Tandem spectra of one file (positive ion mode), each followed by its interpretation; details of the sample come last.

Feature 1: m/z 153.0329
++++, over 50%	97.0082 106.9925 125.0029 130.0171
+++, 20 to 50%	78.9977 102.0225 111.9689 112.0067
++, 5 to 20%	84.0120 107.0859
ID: Reads as metal adduct ion. Estimated probability 0.53. Retention time: 1.1 min.

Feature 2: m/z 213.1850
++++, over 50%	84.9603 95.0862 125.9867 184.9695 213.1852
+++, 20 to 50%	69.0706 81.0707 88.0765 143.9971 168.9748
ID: Likely formula C13H24O2 ([M+H]+, ion C13H25O2+). Retention time: 1.0 min.

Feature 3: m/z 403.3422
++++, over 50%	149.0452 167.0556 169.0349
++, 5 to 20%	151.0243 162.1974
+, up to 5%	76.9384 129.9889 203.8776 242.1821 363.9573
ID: Reads as siloxane background ion. Estimated probability 0.95. Retention time: 1.1 min.

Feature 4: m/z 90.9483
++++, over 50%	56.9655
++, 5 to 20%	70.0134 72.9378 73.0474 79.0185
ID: Neutral losses: H2O to 72.9378. Retention time: 1.0 min.

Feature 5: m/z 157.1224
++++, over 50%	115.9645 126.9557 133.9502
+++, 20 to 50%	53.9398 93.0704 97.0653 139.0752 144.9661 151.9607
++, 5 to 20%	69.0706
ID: Likely formula C9H16O2 ([M+H]+, ion C9H17O2+). Much of the strong signal is not assigned to this ion. Retention time: 1.1 min.

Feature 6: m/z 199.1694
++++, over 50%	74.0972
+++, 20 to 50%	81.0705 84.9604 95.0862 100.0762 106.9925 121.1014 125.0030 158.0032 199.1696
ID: Likely formula C12H22O2 ([M+H]+, ion C12H23O2+). Retention time: 1.0 min.

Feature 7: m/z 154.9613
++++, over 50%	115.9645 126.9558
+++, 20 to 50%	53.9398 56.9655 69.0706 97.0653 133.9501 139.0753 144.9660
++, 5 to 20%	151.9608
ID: Unassigned. Retention time: 1.2 min.

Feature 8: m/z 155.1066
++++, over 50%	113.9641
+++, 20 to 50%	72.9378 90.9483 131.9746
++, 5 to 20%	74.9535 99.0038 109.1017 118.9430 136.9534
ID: Likely formula C9H14O2 ([M+H]+, ion C9H15O2+). Much of the strong signal is not assigned to this ion. Retention time: 1.1 min.

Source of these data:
Organism or sample type: Spodoptera frugiperda fed on Gossypium (cotton)
Instrument: Q Exactive
Preparation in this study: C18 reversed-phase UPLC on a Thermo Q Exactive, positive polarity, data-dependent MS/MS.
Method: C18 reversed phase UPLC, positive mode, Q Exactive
Material: larval midgut content
Study: Massive Cotton pos gutcontent faeces
